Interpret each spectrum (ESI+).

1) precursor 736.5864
- m/z: 736.5839 | I: 100 = C47H78NO5+ precursor
- m/z: 719.5773 | I: 5
- m/z: 701.5643 | I: 11
- m/z: 683.5486 | I: 1
- m/z: 670.6064 | I: 1
- m/z: 649.6292 | I: 6
- m/z: 631.6202 | I: 10
- m/z: 630.6133 | I: 2
- m/z: 431.2861 | I: 2
- m/z: 369.3502 | I: 63 = C27H45+
- m/z: 367.3373 | I: 3 = C27H43+
- m/z: 351.2173 | I: 3 = C20H31O5+
- m/z: 333.2050 | I: 2
- m/z: 315.1946 | I: 1
- m/z: 264.2690 | I: 2
- m/z: 243.2113 | I: 2
- m/z: 179.0012 | I: 2
- m/z: 147.1169 | I: 1
- m/z: 89.1172 | I: 2
- m/z: 88.1133 | I: 14
Call: Tentative composition C47H78NO5+. Confidence 0.62. Elutes at 513 s.

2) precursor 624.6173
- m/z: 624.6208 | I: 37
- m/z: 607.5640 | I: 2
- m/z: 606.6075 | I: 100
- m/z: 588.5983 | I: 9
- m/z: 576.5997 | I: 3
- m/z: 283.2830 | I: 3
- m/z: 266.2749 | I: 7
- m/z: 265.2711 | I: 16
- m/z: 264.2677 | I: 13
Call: Tentative composition C40H80NO3+. The selected precursor is its M+2 isotope peak. Elutes at 514 s.

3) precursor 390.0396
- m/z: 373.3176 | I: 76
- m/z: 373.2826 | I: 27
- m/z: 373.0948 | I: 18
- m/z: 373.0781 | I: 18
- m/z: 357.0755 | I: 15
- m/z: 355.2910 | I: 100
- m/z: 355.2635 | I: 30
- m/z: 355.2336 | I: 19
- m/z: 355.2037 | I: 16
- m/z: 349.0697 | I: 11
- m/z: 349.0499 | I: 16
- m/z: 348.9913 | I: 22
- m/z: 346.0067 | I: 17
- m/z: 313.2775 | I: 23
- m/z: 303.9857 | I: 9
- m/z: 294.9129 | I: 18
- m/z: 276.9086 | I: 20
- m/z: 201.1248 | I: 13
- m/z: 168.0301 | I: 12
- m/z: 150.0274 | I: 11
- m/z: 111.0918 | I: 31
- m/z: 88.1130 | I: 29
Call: By mass alone: 111.0918 C6H11N2+, 88.1130 C5H14N+. Elutes at 534 s.

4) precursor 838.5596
- m/z: 838.5623 | I: 100 = C46H81NO10P+ precursor
- m/z: 821.6059 | I: 1
- m/z: 820.5446 | I: 20 = C46H79NO9P+ loss of H2O
- m/z: 804.5524 | I: 8
- m/z: 802.5276 | I: 1
- m/z: 792.5203 | I: 1 = C44H75NO9P+ loss of C2H6O
- m/z: 791.5598 | I: 2
- m/z: 780.5352 | I: 1
- m/z: 779.5987 | I: 1
- m/z: 773.5419 | I: 3
- m/z: 761.5071 | I: 4
- m/z: 712.4473 | I: 1
- m/z: 184.0723 | I: 13 = C5H15NO4P+
Call: Tentatively the lipid PC 38:6;O2 (C46H80NO10P, [M+H]+). Confidence 0.61. Elutes at 549 s.

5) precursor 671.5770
- m/z: 671.5737 | I: 79 = C47H75O2+ precursor
- m/z: 369.3504 | I: 100 = C27H45+
- m/z: 367.3346 | I: 7 = C27H43+
- m/z: 303.2309 | I: 11 = C20H31O2+
- m/z: 243.2099 | I: 2
- m/z: 161.1314 | I: 3
- m/z: 147.1159 | I: 3
Call: Likely the lipid CE 20:5 (C47H74O2, [M+H]+). Confidence 0.75. Elutes at 553 s.

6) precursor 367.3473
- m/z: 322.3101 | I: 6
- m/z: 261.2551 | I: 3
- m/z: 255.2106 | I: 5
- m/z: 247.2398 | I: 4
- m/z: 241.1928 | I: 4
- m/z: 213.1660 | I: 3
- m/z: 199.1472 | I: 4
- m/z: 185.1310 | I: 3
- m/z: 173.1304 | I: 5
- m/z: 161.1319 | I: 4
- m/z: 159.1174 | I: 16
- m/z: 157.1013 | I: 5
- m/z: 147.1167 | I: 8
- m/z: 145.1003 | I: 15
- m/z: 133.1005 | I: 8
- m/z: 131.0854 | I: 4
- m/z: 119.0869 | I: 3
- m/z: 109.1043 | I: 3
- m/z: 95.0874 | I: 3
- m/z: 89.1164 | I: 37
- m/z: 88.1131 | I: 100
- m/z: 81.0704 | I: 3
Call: By mass alone: 159.1174 C12H15+, 147.1167 C11H15+, 88.1131 C5H14N+. Elutes at 557 s.

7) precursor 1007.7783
- m/z: 1007.7776 | I: 100 = C65H103N2O6+ precursor
- m/z: 990.8525 | I: 4
- m/z: 949.7123 | I: 14 = C62H95NO6+•
- m/z: 947.7036 | I: 16 = C62H93NO6+•
- m/z: 925.7333 | I: 1
- m/z: 922.7047 | I: 1 = C64H92NO3+ loss of CH11NO3
- m/z: 922.6680 | I: 1
- m/z: 59.0628 | I: 3
Call: Tentative composition C65H103N2O6+. This ion alone may not settle the call. Confidence 0.54. Elutes at 589 s.

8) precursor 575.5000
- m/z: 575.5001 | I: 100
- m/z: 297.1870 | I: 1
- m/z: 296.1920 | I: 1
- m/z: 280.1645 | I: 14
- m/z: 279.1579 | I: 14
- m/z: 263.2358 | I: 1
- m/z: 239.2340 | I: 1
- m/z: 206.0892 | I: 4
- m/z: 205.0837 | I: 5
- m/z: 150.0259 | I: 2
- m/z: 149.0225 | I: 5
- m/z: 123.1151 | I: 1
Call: Ranked ion formulas (unconfirmed): C35H68NaO4+, score 0.12. Elutes at 615 s.

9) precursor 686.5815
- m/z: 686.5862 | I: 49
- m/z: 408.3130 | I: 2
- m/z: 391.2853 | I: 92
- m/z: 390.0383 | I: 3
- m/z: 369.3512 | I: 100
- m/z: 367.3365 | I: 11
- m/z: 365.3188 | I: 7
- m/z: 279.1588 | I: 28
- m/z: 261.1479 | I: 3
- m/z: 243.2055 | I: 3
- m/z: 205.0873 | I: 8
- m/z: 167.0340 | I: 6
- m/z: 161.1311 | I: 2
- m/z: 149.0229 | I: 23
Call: Ranked ion formulas (unconfirmed): C42H76N3O4+, score 0.10. Elutes at 617 s.

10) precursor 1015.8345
- m/z: 1015.8370 | I: 100 = C65H111N2O6+ precursor
- m/z: 1012.5771 | I: 1
- m/z: 998.7098 | I: 1
- m/z: 971.7573 | I: 3
- m/z: 957.7891 | I: 2 = C63H105O6+ loss of C2H6N2
- m/z: 957.7537 | I: 1
- m/z: 956.7352 | I: 1
- m/z: 955.7915 | I: 3 = C62H103N2O5+ loss of C3H8O
- m/z: 955.7307 | I: 14
- m/z: 933.7722 | I: 1
- m/z: 933.7467 | I: 1
- m/z: 930.7551 | I: 43 = C60H100NO6+ loss of C5H11N
- m/z: 929.7114 | I: 1
- m/z: 854.7222 | I: 2
- m/z: 853.7205 | I: 2
- m/z: 59.0630 | I: 3
Call: Tentative composition C65H111N2O6+. This ion alone may not settle the call. Confidence 0.61. Elutes at 624 s.

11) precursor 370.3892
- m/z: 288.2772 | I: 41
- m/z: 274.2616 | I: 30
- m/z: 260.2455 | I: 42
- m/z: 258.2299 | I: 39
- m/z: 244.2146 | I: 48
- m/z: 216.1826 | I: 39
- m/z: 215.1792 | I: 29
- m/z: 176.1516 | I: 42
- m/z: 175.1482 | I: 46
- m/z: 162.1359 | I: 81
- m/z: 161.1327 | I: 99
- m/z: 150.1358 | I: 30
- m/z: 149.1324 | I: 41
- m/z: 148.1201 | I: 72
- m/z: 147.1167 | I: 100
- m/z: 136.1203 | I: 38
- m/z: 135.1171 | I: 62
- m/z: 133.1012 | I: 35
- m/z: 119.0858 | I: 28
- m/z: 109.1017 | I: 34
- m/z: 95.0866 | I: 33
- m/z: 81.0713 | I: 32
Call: By mass alone: 161.1327 C12H17+, 149.1324 C11H17+, 147.1167 C11H15+, 135.1171 C10H15+, 133.1012 C10H13+, 119.0858 C9H11+, 109.1017 C8H13+, 95.0866 C7H11+. Elutes at 635 s.

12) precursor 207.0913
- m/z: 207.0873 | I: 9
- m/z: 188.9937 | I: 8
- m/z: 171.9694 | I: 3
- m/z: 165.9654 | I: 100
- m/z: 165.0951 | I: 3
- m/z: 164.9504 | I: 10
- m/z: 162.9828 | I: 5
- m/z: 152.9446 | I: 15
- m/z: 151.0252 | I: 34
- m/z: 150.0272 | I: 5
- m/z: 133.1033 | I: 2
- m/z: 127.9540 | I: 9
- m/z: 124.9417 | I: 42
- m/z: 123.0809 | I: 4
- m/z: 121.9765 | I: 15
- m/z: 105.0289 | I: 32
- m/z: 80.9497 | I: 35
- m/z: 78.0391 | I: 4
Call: Likely calcium adduct ion: CaC8H18NONa+. Confidence 0.67. Elutes at 668 s.

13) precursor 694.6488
- m/z: 694.6495 | I: 15 = C47H84NO2+ precursor
- m/z: 677.5099 | I: 2
- m/z: 579.5339 | I: 100 = C40H69NO+•
- m/z: 369.3525 | I: 41 = C27H45+
Call: Tentative composition C47H84NO2+. Confidence 0.78. Elutes at 669 s.

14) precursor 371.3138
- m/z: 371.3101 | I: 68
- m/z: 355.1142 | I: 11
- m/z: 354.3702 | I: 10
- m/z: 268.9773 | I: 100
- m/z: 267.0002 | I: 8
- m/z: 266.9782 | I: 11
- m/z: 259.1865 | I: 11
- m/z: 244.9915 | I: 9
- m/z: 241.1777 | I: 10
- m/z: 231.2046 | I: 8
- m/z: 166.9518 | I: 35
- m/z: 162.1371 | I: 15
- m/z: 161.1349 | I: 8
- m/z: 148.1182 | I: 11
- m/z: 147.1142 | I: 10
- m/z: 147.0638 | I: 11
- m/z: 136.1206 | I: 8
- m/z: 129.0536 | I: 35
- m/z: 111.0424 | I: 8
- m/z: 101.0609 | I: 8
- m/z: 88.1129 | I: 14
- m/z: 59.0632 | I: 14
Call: Tentative composition C22H43O4+. This spectrum alone may not be enough to confirm it. Elutes at 686 s.

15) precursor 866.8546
- m/z: 849.8277 | I: 12 = C55H109O5+ loss of NH3
- m/z: 806.5945 | I: 3
- m/z: 621.6172 | I: 3
- m/z: 593.5837 | I: 78 = C39H77O3+
- m/z: 579.5323 | I: 100
- m/z: 565.5540 | I: 33 = C37H73O3+
- m/z: 551.4997 | I: 4
Call: The ion is C55H112NO5+. Class: Glycerolipids. Confidence 0.99. Elutes at 692 s.

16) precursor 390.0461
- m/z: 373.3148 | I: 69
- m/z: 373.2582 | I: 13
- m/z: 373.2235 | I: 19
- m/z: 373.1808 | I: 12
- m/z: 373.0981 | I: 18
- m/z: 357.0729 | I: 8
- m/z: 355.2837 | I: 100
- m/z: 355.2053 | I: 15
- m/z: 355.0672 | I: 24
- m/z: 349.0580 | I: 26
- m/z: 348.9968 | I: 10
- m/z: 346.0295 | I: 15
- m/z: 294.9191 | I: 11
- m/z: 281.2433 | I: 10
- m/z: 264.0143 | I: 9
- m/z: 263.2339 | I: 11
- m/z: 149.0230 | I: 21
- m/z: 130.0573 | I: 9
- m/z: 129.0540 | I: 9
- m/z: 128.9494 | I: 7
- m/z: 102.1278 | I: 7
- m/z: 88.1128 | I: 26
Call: By mass alone: 102.1278 C6H16N+, 88.1128 C5H14N+. Elutes at 725 s.

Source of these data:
Source: Mus musculus
Sample metadata: treatment: high-fat diet; material: plasma; time: 16 weeks of age; strain: C57BL/6
Title: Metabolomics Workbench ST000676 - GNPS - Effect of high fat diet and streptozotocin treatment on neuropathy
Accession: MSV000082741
